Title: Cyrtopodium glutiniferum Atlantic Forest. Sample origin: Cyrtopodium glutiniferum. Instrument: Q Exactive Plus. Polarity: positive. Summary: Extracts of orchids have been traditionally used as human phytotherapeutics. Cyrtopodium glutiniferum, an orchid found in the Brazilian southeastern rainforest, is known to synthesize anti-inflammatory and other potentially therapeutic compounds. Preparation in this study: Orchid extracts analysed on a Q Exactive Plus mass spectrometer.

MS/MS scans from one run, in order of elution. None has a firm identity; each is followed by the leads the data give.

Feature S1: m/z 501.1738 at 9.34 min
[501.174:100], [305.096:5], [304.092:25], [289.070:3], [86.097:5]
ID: Small ions: 86.097 C5H12N+. Often a marker: 86.097 (leucine or isoleucine immonium); isomers are possible.

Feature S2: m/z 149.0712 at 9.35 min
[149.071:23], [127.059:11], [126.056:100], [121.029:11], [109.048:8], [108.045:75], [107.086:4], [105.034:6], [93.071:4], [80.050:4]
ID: Best ion formula, uncertain: C8H9N2O+.

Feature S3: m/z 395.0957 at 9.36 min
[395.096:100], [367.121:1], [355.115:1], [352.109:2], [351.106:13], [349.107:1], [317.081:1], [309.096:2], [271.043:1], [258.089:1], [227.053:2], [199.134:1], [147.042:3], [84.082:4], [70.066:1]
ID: Neutral losses: CO2 to 351.106, C3H2O3 to 309.096. Small ions: 84.082 C5H10N+, 70.066 C4H8N+. Often a marker: 84.082 (lysine or pipecolate immonium); isomers are possible.

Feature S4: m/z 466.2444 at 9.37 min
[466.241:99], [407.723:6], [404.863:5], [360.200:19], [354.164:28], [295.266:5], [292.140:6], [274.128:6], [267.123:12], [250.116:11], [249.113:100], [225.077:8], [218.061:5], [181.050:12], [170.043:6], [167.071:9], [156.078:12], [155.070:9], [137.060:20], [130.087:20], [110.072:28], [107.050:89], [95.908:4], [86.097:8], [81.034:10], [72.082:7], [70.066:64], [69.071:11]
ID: Small ions: 156.078 C6H10N3O2+, 130.087 C6H12NO2+, 110.072 C5H8N3+, 107.050 C7H7O+, 86.097 C5H12N+, 81.034 C5H5O+, 72.082 C4H10N+, 70.066 C4H8N+, 69.071 C5H9+. Often a marker: 110.072 (histidine immonium), 70.066 (proline immonium); isomers are possible.

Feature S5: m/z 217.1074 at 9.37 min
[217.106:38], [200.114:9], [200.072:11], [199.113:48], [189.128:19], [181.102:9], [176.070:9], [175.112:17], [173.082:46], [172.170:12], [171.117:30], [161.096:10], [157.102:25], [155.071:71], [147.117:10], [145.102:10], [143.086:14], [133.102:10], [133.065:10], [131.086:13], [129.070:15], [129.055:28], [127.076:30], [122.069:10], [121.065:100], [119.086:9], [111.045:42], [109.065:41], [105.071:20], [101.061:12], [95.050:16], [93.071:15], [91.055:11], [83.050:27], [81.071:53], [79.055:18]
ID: Best ion formula, uncertain: C10H17O5+. Confidence 0.65.
Annotated peaks: 79.055 C6H7+; 81.071 C6H9+; 83.050 C5H7O+; 91.055 C7H7+; 93.071 C7H9+; 95.050 C6H7O+; 101.061 C5H9O2+; 105.071 C8H9+; 109.065 C7H9O+; 111.045 C6H7O2+; 119.086 C9H11+; 121.065 C8H9O+; 127.076 C7H11O2+; 129.055 C6H9O3+; 133.065 C9H9O+; 155.071 C8H11O3+; 173.082 C8H13O4+

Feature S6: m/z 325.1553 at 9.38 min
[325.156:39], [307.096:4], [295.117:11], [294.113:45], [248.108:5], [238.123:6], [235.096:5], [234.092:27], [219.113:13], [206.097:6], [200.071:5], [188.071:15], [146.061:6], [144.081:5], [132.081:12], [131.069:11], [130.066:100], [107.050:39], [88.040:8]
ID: Likely formula C19H20N2O3 ([M+H]+, ion C19H21N2O3+). Confidence 0.82.
Annotated peaks: 88.040 C3H6NO2+; 107.050 C7H7O+; 130.066 C9H8N+; 132.081 C9H10N+; 144.081 C10H10N+; 146.061 C9H8NO+; 188.071 C11H10NO2+; 200.071 C12H10NO2+; 206.097 C15H12N+; 219.113 C12H15N2O2+; 234.092 C16H12NO+; 238.123 C16H16NO+; 248.108 C17H14NO+; 294.113 C18H16NO3+; 325.156 precursor

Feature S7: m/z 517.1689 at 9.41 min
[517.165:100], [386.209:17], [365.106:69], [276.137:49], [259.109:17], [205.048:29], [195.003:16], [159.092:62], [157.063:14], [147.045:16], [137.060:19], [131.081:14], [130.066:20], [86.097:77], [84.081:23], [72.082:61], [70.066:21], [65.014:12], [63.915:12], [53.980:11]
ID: Small ions: 159.092 C10H11N2+, 130.066 C9H8N+, 86.097 C5H12N+, 84.081 C5H10N+, 72.082 C4H10N+, 70.066 C4H8N+. Often a marker: 159.092 (tryptophan immonium), 130.066 (indole methylene), 86.097 (leucine or isoleucine immonium); isomers are possible.

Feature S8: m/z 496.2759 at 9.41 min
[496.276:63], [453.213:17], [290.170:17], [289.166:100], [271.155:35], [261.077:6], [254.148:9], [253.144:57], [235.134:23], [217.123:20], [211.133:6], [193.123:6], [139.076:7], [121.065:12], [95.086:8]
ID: Likely formula C22H38O11 ([M+NH4]+, ion C22H42NO11+). Confidence 0.77.
Annotated peaks: 95.086 C7H11+; 121.065 C8H9O+; 139.076 C8H11O2+; 193.123 C12H17O2+; 211.133 C12H19O3+; 217.123 C14H17O2+; 235.134 C14H19O3+; 253.144 C14H21O4+; 261.077 C14H13O5+; 271.155 C14H23O5+; 289.166 C14H25O6+; 496.276 precursor

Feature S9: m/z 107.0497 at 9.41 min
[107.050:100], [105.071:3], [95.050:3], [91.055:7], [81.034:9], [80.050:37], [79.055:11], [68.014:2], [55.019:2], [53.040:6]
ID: Composition C7H7O+; not identified further. May be an in-source fragment.

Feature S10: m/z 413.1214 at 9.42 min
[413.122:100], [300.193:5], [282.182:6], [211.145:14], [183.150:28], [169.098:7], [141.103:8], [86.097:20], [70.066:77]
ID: Small ions: 169.098 C8H13N2O2+, 141.103 C7H13N2O+, 86.097 C5H12N+, 70.066 C4H8N+. Often a marker: 86.097 (leucine or isoleucine immonium), 70.066 (proline immonium); isomers are possible.

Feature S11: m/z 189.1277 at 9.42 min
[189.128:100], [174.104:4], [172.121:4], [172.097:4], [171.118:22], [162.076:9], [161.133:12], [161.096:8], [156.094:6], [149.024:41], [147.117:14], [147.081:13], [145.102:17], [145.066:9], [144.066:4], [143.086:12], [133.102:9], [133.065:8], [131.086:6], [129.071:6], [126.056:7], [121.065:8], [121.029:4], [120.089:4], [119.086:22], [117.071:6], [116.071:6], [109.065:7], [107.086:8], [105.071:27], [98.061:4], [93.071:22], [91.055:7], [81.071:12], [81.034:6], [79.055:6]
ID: Composition C13H17O+; not identified further. Confidence 1.00.
Annotated peaks: 79.055 C6H7+; 81.034 C5H5O+; 81.071 C6H9+; 91.055 C7H7+; 93.071 C7H9+; 105.071 C8H9+; 107.086 C8H11+; 109.065 C7H9O+; 117.071 C9H9+; 119.086 C9H11+; 121.065 C8H9O+; 129.071 C10H9+; 131.086 C10H11+; 133.065 C9H9O+; 133.102 C10H13+; 143.086 C11H11+; 145.066 C10H9O+; 145.102 C11H13+; 147.081 C10H11O+; 147.117 C11H15+; 156.094 C12H12+•; 161.096 C11H13O+; 161.133 C12H17+; 171.118 C13H15+; 189.128 precursor

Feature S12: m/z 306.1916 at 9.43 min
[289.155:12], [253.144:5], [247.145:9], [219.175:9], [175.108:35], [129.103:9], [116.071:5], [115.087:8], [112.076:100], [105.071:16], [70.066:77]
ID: Best ion formula, uncertain: C14H28NO6+. Another ion of the same compound would help confirm this. Confidence 0.84.
Annotated peaks: 105.071 C8H9+; 253.144 C14H21O4+

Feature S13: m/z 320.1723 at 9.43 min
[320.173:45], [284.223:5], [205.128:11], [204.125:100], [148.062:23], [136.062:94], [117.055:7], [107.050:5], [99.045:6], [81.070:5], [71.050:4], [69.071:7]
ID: Likely formula C15H21N5O3 ([M+H]+, ion C15H22N5O3+). Confidence 0.97.
Possible structures for C15H21N5O3 [M+H]+ (probability): 0.30 CC(C)=CCNc1ncnc2c1ncn2C1CC(O)C(CO)O1; 0.04 5  -Deoxy-deoxyzeatin riboside, CC(C)=CCNc1ncnc2c1ncn2C1OC(C)C(O)C1O; 0.66 none of these
Annotated peaks: 69.071 C5H9+; 71.050 C4H7O+; 81.070 C6H9+; 99.045 C5H7O2+; 107.050 C7H7O+; 117.055 C5H9O3+; 136.062 C5H6N5+; 148.062 C6H6N5+; 204.125 C10H14N5+; 320.173 precursor

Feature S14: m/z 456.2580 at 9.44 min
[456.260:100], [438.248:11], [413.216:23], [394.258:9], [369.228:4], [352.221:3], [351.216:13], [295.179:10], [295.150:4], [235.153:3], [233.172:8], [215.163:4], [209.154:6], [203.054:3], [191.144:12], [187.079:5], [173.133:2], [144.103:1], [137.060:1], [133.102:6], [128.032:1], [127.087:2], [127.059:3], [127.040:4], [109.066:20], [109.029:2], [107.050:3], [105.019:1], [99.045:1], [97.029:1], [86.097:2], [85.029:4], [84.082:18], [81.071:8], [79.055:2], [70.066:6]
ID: Likely formula C21H39NO8 ([M+Na]+, ion C21H39NNaO8+). Another ion of the same compound would help confirm this. Confidence 0.77.
Annotated peaks: 70.066 C4H8N+; 79.055 C6H7+; 81.071 C6H9+; 84.082 C5H10N+; 85.029 C4H5O2+; 86.097 C5H12N+; 97.029 C5H5O2+; 99.045 C5H7O2+; 105.019 C3H5O4+; 107.050 C7H7O+; 109.029 C6H5O2+; 109.066 C7H9O+; 127.040 C6H7O3+; 128.032 C3H7NNaO3+; 133.102 C10H13+; 137.060 C8H9O2+; 144.103 C7H14NO2+; 173.133 C13H17+; 191.144 C13H19O+; 203.054 C6H12NaO6+; 209.154 C13H21O2+; 351.216 C18H32NaO5+; 369.228 C18H34NaO6+; 394.258 C20H37NNaO5+; 413.216 C19H34NaO8+; 438.248 C21H37NNaO7+; 456.260 precursor

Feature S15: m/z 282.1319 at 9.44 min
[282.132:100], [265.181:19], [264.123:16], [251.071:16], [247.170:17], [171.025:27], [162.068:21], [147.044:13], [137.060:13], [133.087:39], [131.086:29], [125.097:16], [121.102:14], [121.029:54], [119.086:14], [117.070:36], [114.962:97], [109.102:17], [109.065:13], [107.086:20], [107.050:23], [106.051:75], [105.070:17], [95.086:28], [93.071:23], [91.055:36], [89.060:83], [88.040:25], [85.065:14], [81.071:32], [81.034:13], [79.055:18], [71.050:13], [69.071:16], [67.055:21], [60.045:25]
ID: Likely formula C12H21NO5 ([M+Na]+, ion C12H21NNaO5+). Another ion of the same compound would help confirm this. Confidence 0.91.
Annotated peaks: 60.045 C2H6NO+; 67.055 C5H7+; 69.071 C5H9+; 71.050 C4H7O+; 79.055 C6H7+; 81.034 C5H5O+; 81.071 C6H9+; 85.065 C5H9O+; 88.040 C3H6NO2+; 89.060 C4H9O2+; 91.055 C7H7+; 93.071 C7H9+; 95.086 C7H11+; 105.070 C8H9+; 106.051 C3H8NO3+; 107.050 C7H7O+; 107.086 C8H11+; 109.065 C7H9O+; 109.102 C8H13+; 117.070 C9H9+; 119.086 C9H11+; 121.029 C7H5O2+; 121.102 C9H13+; 125.097 C8H13O+; 131.086 C10H11+; 133.087 C6H13O3+; 137.060 C8H9O2+; 147.044 C9H7O2+; 162.068 C10H10O2+•; 282.132 precursor

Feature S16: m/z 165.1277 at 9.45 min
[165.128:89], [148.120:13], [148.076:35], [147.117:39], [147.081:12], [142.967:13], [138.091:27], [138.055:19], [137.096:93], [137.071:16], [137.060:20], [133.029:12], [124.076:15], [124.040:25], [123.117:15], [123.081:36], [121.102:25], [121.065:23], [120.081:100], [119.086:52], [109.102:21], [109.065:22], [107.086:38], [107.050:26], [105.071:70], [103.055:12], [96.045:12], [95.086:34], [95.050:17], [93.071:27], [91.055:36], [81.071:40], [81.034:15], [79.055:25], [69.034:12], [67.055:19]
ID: Neutral losses: H2O to 147.117, C2H4 to 137.096, C3H6 to 123.081, C2H6O to 119.086. Small ions: 147.117 C11H15+, 137.096 C9H13O+, 123.117 C9H15+, 123.081 C8H11O+, 121.102 C9H13+, 121.065 C8H9O+, 120.081 C8H10N+, 119.086 C9H11+, 109.102 C8H13+, 109.065 C7H9O+, 107.086 C8H11+, 107.050 C7H7O+, 105.071 C8H9+, 95.086 C7H11+, 93.071 C7H9+, 91.055 C7H7+, 81.071 C6H9+, 81.034 C5H5O+, 79.055 C6H7+, 69.034 C4H5O+, 67.055 C5H7+. Often a marker: 120.081 (phenylalanine immonium), 91.055 (benzyl or tropylium); isomers are possible.
